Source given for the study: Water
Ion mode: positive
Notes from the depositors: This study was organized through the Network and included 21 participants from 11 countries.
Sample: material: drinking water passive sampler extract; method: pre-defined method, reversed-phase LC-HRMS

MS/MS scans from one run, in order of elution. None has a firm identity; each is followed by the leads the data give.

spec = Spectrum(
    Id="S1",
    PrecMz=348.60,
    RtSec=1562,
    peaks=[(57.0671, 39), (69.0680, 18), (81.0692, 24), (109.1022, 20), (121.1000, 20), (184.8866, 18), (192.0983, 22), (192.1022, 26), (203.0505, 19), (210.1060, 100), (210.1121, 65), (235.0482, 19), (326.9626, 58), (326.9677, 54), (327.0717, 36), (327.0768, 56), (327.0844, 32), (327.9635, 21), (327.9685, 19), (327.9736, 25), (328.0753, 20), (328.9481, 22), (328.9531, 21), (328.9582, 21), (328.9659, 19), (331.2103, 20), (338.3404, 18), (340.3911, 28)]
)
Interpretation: No annotation.

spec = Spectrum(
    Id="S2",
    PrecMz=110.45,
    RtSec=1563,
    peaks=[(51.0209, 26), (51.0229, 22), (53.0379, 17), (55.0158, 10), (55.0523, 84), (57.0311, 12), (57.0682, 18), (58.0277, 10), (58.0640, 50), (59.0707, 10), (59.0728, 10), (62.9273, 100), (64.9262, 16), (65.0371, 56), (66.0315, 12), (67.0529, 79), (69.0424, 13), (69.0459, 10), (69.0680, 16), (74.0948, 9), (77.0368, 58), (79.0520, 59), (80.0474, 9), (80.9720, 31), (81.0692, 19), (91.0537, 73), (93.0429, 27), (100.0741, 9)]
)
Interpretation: No confident match or formula.

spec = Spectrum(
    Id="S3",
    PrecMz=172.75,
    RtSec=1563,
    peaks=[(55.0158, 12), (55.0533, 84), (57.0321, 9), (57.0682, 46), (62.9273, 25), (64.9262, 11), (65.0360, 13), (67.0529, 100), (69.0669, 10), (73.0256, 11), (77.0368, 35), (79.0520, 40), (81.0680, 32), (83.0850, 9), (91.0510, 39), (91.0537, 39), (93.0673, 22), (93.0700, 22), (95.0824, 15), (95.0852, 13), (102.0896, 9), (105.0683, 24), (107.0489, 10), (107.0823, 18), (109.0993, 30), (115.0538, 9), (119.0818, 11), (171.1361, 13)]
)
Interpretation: No confident match or formula.

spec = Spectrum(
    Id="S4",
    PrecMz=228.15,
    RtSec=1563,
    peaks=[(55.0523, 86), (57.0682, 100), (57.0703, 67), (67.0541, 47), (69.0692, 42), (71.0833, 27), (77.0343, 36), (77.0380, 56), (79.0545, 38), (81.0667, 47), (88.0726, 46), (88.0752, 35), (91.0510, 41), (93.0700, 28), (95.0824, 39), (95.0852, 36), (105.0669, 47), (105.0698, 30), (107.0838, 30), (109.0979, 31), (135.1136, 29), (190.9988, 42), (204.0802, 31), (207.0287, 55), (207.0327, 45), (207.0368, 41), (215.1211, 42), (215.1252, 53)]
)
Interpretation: Small ions: 105.0698 C8H9+, 95.0852 C7H11+, 93.0700 C7H9+, 79.0545 C6H7+, 67.0541 C5H7+, 57.0703 C4H9+.

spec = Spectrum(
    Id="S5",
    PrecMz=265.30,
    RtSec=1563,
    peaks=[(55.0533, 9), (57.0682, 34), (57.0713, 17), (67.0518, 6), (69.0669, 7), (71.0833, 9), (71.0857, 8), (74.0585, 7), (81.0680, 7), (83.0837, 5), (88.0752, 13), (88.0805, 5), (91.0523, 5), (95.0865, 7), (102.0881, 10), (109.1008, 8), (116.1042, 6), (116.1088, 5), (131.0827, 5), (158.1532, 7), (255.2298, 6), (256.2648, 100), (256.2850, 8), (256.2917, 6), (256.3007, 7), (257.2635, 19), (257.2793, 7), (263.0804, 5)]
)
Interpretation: Unassigned.

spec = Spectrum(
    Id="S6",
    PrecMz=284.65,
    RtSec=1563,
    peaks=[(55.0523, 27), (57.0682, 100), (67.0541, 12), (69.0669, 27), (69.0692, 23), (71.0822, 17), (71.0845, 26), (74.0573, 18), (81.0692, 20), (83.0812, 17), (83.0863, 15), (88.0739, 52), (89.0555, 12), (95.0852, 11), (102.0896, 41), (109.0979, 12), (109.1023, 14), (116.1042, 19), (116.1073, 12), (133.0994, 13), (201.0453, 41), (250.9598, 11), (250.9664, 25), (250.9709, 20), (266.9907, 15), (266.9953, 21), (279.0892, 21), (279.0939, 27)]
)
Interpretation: Small ions: 67.0541 C5H7+.

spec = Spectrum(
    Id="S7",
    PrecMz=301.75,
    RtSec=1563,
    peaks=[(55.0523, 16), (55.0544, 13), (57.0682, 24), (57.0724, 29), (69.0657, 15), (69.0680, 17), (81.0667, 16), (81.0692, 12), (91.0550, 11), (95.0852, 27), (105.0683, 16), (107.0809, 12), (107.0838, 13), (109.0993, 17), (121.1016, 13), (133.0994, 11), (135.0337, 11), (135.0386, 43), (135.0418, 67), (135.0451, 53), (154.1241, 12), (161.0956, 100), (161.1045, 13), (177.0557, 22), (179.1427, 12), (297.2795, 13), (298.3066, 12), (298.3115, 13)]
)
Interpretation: Small ions: 95.0852 C7H11+, 55.0544 C4H7+.

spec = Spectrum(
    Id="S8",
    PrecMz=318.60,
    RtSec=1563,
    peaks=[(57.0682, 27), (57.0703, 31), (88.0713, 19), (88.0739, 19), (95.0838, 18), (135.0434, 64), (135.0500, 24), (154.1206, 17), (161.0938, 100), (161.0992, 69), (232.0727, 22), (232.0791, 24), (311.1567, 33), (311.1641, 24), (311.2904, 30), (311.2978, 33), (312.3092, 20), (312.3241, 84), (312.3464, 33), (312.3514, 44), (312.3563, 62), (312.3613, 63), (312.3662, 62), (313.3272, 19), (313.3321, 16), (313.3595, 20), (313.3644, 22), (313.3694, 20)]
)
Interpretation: Small ions: 57.0703 C4H9+.

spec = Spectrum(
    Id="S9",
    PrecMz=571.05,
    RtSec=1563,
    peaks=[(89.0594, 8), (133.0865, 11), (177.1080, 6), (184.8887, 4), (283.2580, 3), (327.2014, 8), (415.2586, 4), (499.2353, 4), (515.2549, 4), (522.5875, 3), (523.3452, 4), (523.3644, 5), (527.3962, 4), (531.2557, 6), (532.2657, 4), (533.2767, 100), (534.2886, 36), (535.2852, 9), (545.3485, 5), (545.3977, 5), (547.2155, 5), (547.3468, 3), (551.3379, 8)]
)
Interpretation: Small ions: 133.0865 C6H13O3+, 89.0594 C4H9O2+.

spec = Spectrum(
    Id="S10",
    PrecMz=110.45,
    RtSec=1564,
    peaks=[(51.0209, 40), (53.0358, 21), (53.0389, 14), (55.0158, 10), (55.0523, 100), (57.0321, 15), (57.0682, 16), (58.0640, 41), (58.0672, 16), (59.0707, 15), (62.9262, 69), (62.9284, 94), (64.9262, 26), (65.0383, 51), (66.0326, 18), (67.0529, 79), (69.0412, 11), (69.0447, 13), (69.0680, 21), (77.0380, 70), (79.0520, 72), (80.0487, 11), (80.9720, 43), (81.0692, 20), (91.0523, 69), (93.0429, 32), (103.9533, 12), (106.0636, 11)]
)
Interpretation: No confident match or formula.

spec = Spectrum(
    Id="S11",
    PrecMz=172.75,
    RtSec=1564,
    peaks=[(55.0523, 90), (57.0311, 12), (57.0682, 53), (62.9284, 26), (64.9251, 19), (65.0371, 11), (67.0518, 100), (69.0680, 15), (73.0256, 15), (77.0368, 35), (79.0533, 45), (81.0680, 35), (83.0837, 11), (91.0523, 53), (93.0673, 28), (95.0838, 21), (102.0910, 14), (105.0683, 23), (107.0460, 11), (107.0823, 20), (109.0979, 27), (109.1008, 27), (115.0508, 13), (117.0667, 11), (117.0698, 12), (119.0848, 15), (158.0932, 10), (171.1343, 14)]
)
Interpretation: No annotation.

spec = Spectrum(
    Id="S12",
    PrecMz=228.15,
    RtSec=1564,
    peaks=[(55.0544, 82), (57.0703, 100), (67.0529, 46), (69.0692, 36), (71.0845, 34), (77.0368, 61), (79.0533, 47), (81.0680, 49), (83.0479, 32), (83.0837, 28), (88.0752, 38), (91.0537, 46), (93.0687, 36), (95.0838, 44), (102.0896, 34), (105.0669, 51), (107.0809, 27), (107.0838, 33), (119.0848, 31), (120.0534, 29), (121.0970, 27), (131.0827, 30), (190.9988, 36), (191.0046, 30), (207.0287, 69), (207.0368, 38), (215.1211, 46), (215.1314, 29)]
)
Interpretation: Small ions: 121.0970 C4H13N2O2+, 57.0703 C4H9+, 55.0544 C4H7+.

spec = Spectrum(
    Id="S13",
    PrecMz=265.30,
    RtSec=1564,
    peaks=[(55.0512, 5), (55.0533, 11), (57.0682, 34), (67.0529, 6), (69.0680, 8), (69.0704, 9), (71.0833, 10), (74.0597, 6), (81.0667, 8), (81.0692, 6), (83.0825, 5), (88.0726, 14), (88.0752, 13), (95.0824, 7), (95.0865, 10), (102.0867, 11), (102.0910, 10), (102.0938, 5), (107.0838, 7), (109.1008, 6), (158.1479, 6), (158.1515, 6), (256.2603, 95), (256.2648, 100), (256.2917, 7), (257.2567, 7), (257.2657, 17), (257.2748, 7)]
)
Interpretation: No annotation.

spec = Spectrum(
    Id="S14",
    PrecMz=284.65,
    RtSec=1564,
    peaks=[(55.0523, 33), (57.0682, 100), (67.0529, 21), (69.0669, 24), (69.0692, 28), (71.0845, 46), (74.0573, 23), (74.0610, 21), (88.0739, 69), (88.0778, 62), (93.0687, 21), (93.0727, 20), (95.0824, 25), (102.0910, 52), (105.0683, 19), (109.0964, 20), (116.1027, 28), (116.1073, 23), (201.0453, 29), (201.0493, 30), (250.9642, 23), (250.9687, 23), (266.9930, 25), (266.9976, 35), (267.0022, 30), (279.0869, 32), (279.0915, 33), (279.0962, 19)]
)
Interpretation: Unknown.

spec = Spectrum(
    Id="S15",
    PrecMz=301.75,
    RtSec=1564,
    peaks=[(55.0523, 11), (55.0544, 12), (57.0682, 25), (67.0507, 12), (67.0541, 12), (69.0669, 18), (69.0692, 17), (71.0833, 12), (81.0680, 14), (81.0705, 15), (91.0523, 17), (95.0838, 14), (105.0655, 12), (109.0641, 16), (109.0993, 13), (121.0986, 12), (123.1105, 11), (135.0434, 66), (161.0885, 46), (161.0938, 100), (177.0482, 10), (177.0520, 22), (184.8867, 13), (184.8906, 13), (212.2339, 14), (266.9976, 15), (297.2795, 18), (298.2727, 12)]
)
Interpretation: Small ions: 67.0541 C5H7+, 55.0544 C4H7+.

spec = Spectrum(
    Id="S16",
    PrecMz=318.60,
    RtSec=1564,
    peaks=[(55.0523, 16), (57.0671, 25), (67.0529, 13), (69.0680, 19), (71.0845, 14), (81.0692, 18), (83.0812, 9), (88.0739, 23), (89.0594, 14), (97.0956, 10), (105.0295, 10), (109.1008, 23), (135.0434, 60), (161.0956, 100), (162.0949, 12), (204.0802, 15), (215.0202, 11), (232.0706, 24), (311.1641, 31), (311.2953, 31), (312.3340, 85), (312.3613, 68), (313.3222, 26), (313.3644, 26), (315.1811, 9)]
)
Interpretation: Small ions: 109.1008 C8H13+, 89.0594 C4H9O2+.

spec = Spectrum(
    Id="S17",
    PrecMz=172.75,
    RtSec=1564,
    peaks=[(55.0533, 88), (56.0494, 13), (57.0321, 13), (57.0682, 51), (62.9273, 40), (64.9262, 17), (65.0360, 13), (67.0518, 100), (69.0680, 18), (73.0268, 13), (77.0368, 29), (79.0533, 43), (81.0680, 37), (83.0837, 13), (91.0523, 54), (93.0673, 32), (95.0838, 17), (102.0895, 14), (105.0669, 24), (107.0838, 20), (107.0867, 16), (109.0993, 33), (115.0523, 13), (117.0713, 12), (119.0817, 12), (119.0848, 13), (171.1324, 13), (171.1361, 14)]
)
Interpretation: No confident match or formula.

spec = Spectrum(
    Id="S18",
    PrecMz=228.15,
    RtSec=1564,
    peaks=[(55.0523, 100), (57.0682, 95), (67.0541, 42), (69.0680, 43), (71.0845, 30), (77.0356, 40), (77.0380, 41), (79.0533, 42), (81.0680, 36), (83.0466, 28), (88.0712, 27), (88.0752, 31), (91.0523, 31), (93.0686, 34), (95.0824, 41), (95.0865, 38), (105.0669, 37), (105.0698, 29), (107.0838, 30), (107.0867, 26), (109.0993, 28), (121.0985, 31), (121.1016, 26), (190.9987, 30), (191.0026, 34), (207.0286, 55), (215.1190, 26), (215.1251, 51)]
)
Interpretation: Small ions: 121.1016 C9H13+, 105.0698 C8H9+, 67.0541 C5H7+.

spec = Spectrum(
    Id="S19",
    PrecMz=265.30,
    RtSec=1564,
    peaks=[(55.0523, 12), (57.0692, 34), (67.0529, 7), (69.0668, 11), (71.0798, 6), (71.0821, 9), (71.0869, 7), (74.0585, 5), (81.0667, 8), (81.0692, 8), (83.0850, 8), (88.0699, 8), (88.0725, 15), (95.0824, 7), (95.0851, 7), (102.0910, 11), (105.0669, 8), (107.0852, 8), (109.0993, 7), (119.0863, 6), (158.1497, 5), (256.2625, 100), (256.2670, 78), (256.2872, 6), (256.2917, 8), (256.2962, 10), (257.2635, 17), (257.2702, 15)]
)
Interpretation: Unassigned.
